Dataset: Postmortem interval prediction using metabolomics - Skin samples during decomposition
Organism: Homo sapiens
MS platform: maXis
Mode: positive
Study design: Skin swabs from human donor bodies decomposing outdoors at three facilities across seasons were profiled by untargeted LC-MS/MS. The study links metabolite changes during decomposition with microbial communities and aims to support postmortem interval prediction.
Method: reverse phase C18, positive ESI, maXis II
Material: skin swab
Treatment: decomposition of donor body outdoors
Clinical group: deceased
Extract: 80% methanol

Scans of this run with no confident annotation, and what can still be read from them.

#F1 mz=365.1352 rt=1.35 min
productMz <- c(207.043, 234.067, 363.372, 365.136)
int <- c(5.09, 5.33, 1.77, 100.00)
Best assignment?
Best ion formula, uncertain: C20H22NaO5+. This scan alone may not settle the call.
Possible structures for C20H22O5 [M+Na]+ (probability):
- Di(propylene glycol) dibenzoate, CC(COCC(C)OC(=O)c1ccccc1)OC(=O)c1ccccc1: 0.10
- none of these: 0.90

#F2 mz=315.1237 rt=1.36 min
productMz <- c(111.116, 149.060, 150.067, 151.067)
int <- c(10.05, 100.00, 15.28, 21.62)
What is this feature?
Tentatively Diethylene glycol dibenzoate, O=C(OCCOCCOC(=O)c1ccccc1)c1ccccc1 (C18H18O5, [M+H]+). This scan alone may not settle the call.
Possible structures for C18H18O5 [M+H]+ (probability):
- Diethylene glycol dibenzoate, O=C(OCCOCCOC(=O)c1ccccc1)c1ccccc1: 0.62
- none of these: 0.38
Peak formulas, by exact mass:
- 149.060: C9H9O2+

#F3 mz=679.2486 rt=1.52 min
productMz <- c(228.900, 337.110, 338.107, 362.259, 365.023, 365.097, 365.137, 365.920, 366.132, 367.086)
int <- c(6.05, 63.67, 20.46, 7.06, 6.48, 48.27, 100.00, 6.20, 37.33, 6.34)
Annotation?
Best ion formula, uncertain: C35H35N8O5S+. This scan alone may not settle the call.
Possible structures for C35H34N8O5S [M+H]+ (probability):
- [C-]#[N+]C(=Cc1cc2c(s1)-c1ccc(N(C)CCOC(=O)NCc3ccc(COc4nc(N)nc5nc[nH]c45)cc3)cc1C2(C)C)C(=O)OC: 0.17
- COC(=O)C(C#N)=Cc1cc2c(s1)-c1ccc(N(C)CCOC(=O)NCc3ccc(COc4nc(N)nc5nc[nH]c45)cc3)cc1C2(C)C: 0.08
- none of these: 0.75

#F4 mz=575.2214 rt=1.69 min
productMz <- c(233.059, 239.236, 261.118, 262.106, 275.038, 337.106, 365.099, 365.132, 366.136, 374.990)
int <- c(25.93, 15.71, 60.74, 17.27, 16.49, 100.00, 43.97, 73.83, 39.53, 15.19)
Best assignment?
Likely formula C31H36O9 ([M+Na]+, ion C31H36NaO9+). This scan alone may not settle the call.

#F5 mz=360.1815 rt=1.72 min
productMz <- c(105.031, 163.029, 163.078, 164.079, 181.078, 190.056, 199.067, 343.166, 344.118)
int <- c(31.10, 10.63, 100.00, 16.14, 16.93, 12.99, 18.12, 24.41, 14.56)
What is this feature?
Best ion formula, uncertain: C20H26NO5+. Some main peaks are unassigned, so the spectrum may be mixed.

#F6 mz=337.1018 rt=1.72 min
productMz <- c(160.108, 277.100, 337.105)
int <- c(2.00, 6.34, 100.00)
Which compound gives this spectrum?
The ion is C18H18NaO5+. This ion alone may not settle the call.

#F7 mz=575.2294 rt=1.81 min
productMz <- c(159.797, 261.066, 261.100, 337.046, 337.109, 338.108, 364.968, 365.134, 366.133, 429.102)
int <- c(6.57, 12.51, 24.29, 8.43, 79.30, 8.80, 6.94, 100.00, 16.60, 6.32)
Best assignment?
Likely formula C31H36O9 ([M+Na]+, ion C31H36NaO9+). This scan alone may not settle the call.
Peak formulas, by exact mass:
- 337.109: C20H17O5+
- 365.134: C20H22NaO5+

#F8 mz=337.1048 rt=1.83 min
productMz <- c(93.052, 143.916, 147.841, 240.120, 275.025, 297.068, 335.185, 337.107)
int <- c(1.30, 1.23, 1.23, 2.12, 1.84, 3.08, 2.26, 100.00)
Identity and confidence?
Best ion formula, uncertain: C20H17O5+. This scan alone may not settle the call.
